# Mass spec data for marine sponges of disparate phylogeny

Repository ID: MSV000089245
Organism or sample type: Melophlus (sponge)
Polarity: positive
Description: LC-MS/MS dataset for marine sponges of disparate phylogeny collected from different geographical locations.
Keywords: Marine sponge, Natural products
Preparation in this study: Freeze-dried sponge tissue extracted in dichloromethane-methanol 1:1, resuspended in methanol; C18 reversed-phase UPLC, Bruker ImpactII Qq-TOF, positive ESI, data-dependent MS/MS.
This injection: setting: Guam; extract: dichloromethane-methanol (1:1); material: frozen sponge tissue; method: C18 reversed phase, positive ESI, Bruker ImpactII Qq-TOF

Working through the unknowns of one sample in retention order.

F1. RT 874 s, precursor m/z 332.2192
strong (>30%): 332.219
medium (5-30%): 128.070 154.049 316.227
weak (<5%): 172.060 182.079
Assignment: [M+Na]+ of C18H31NO3; probably CCCCCCCCCCCC(=O)c1c(O)c(C)n(C)c1O or a near isomer. Class: Organooxygen compounds. Another ion of the same compound would help confirm this. Estimated probability 0.77.

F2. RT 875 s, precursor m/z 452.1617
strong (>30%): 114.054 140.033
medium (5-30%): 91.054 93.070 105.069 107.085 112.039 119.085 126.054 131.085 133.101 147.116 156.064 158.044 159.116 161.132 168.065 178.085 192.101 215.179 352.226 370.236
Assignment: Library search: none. Ranked ion formulas (unconfirmed): C25H27NO5P+ 0.33. Small ions: 140.033 C6H6NO3+, 114.054 C5H8NO2+, 105.069 C8H9+.

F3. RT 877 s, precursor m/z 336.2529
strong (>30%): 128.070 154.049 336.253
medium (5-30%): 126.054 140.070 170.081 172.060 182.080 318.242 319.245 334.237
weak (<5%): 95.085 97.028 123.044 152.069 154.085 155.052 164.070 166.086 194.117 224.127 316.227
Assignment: C20H34NO3+; most likely C20H33NO3 as [M+H]+. No structure assigned. Estimated probability 0.78.

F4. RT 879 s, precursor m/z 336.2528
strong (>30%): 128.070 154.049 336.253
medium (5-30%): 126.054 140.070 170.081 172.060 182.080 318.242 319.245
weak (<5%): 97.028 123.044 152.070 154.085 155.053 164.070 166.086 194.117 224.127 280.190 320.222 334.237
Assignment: C20H34NO3+; most likely C20H33NO3 as [M+H]+. No structure assigned. Estimated probability 0.78.

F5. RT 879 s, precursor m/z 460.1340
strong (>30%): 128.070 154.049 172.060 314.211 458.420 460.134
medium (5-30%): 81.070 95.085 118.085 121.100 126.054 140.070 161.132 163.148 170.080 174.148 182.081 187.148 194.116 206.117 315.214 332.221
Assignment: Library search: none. Formula: undetermined. Small ions: 118.085 C5H12NO2+, 95.085 C7H11+, 81.070 C6H9+.

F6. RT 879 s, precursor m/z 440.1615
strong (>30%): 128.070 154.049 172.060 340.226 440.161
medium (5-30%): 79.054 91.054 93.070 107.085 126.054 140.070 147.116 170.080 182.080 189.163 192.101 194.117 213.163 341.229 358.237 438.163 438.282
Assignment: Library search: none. Formula: undetermined. Small ions: 107.085 C8H11+, 93.070 C7H9+, 91.054 C7H7+.

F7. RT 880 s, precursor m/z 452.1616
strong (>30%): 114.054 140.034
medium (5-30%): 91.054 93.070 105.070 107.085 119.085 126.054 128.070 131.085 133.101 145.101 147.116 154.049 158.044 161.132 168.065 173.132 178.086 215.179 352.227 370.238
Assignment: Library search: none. Ranked ion formulas (unconfirmed): C25H27NO5P+ 0.33. Small ions: 140.034 C6H6NO3+, 114.054 C5H8NO2+, 105.070 C8H9+.

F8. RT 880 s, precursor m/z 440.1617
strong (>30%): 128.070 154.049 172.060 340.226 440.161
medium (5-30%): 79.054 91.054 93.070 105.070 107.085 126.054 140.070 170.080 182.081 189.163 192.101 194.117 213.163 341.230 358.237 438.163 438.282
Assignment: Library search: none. Formula: undetermined. Small ions: 107.085 C8H11+, 93.070 C7H9+, 91.054 C7H7+.

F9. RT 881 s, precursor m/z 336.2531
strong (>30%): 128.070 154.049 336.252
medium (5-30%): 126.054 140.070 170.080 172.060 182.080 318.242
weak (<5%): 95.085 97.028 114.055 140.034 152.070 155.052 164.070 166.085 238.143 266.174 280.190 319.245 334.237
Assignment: C20H34NO3+; most likely C20H33NO3 as [M+H]+. No structure assigned. Estimated probability 0.78.

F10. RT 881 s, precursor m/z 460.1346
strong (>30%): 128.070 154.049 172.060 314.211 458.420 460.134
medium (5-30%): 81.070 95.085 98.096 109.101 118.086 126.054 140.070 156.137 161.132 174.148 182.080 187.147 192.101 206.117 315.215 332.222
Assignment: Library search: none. Formula: undetermined. Small ions: 118.086 C5H12NO2+, 109.101 C8H13+, 95.085 C7H11+.

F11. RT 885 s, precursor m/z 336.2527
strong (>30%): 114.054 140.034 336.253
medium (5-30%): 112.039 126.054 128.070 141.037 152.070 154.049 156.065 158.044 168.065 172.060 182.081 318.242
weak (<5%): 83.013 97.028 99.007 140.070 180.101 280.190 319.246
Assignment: C20H34NO3+; most likely C20H33NO3 as [M+H]+. No structure assigned. Estimated probability 0.85.

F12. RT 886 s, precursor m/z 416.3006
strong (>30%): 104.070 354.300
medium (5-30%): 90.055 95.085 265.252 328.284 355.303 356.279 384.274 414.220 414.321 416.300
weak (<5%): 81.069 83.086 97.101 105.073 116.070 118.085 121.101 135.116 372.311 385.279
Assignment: Tentative composition C22H42NO6+. The call may need more than this one scan. Estimated probability 0.68.

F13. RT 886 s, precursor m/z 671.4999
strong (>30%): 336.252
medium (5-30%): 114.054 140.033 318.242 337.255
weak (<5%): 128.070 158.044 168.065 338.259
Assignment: Tentative composition C40H67N2O6+. Estimated probability 0.87.

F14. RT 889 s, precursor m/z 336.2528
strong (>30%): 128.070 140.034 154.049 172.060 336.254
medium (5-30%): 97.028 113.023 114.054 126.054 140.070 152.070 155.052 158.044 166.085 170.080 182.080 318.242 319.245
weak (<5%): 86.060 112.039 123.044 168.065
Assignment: C20H34NO3+; most likely C20H33NO3 as [M+H]+. No structure assigned. Estimated probability 0.80.

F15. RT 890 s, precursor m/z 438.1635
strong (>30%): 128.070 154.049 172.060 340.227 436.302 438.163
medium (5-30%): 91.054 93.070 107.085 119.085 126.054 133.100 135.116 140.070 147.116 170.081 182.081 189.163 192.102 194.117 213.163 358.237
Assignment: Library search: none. Formula: undetermined. Small ions: 147.116 C11H15+, 107.085 C8H11+, 93.070 C7H9+.
